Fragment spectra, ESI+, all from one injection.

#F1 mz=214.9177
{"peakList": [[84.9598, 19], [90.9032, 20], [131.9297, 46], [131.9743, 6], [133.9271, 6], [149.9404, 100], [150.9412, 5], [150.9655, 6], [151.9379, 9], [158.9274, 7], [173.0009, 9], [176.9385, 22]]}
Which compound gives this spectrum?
Likely inorganic or metal-containing ion. (p = 0.80). It comes off at 398 s.

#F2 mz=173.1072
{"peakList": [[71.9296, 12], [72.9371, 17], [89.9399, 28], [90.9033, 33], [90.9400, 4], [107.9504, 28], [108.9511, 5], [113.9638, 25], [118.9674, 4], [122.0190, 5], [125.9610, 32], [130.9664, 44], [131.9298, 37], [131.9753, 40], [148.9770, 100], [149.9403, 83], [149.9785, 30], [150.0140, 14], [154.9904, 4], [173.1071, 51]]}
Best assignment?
Likely inorganic or metal-containing ion. (p = 0.80). It comes off at 403 s.

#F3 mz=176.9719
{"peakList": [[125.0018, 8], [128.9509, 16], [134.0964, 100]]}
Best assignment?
Likely inorganic or metal-containing ion. A better scan would help confirm this. (p = 0.78). It comes off at 399 s.

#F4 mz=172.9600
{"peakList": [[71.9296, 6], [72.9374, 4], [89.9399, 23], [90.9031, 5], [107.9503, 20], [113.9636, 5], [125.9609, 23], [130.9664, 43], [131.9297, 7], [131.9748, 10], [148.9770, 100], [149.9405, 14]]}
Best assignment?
Likely inorganic or metal-containing ion. (p = 0.80). It comes off at 405 s.

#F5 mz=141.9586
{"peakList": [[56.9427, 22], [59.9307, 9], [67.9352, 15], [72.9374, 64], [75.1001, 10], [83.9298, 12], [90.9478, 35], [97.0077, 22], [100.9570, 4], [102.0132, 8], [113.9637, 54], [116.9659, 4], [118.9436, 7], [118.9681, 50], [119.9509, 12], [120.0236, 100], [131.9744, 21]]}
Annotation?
Likely inorganic or metal-containing ion. (p = 0.80). It comes off at 405 s.

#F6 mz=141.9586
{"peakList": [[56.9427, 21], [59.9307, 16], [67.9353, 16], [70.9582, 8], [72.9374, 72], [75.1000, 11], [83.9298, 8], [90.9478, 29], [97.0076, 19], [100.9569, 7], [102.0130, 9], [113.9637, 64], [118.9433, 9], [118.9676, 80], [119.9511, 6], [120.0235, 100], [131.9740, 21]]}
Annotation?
Likely inorganic or metal-containing ion. (p = 0.80). It comes off at 395 s.

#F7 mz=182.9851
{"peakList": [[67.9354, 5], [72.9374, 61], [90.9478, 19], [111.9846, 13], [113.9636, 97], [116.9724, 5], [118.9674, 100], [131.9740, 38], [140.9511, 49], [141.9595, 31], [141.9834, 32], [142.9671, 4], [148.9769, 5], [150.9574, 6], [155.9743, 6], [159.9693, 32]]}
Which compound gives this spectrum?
Likely inorganic or metal-containing ion. (p = 0.80). It comes off at 397 s.

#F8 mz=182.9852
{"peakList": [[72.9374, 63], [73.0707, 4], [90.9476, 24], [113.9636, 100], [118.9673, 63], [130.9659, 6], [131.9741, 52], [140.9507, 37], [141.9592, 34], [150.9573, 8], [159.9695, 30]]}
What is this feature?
Likely inorganic or metal-containing ion. (p = 0.80). It comes off at 407 s.

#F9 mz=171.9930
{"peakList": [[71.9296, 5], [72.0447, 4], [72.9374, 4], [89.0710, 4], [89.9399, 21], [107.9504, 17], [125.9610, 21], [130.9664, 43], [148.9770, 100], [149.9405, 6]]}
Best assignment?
Likely inorganic or metal-containing ion. (p = 0.80). It comes off at 408 s.

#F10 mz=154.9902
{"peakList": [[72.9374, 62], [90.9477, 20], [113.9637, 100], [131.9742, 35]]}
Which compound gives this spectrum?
Likely inorganic or metal-containing ion. (p = 0.80). It comes off at 409 s.

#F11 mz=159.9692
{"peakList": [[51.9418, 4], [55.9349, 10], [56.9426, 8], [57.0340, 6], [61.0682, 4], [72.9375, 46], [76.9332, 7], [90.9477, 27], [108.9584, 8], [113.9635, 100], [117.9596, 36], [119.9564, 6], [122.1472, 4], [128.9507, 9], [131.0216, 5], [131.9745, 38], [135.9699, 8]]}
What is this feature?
Likely inorganic or metal-containing ion. (p = 0.80). It comes off at 407 s.

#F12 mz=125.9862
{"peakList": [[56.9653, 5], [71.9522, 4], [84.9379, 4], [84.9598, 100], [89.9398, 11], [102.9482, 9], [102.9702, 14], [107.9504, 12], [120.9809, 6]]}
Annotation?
Likely inorganic or metal-containing ion. (p = 0.80). It comes off at 413 s.

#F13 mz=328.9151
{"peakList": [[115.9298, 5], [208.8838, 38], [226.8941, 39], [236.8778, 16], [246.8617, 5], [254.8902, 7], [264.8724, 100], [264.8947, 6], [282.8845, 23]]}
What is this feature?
Likely inorganic or metal-containing ion. (p = 0.80). It comes off at 400 s.

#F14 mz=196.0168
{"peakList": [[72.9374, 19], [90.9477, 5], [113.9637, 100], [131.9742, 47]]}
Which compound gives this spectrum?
Likely inorganic or metal-containing ion. (p = 0.80). It comes off at 399 s.

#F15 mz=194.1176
{"peakList": [[58.0655, 20, "C3H8N+"], [111.9683, 11], [129.9785, 2], [135.0440, 59, "C8H7O2+"], [194.1175, 100, "precursor"]]}
Best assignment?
Tentatively (4-carboxyphenyl)methyl-trimethylazanium, C[N+](C)(C)Cc1ccc(C(=O)O)cc1 or a related isomer (C11H16NO2, [M]+). (p = 0.52). It comes off at 415 s.
Possible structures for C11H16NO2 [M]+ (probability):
  (4-carboxyphenyl)methyl-trimethylazanium, C[N+](C)(C)Cc1ccc(C(=O)O)cc1, p=44%
  (3-carboxyphenyl)methyl-trimethylazanium, C[N+](C)(C)Cc1cccc(C(=O)O)c1, p=6%
  none of these, p=50%

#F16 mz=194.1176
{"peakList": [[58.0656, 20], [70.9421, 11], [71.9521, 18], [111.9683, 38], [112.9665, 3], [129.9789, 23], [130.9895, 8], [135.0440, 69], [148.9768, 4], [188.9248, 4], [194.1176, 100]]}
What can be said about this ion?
Ion C11H16NO2+, likely [M]+ of C11H16NO2; structure open. It comes off at 405 s.

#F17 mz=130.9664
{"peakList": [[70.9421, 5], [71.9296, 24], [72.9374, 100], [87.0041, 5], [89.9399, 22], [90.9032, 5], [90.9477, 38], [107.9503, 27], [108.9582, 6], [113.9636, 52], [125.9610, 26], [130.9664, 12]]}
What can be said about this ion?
Likely inorganic or metal-containing ion. (p = 0.80). It comes off at 404 s.

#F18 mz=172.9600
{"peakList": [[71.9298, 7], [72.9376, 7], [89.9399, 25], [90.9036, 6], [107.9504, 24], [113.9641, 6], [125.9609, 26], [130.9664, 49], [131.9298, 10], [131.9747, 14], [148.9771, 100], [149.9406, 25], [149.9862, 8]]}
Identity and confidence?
Likely inorganic or metal-containing ion. (p = 0.80). It comes off at 415 s.

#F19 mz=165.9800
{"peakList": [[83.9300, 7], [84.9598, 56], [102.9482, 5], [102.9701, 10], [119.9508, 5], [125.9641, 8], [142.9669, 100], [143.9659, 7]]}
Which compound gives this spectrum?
Likely inorganic or metal-containing ion. (p = 0.80). It comes off at 398 s.

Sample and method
MS platform: Q Exactive
Method: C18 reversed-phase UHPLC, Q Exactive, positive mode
Run type: blank
Data set: SEED - Rat Cecum
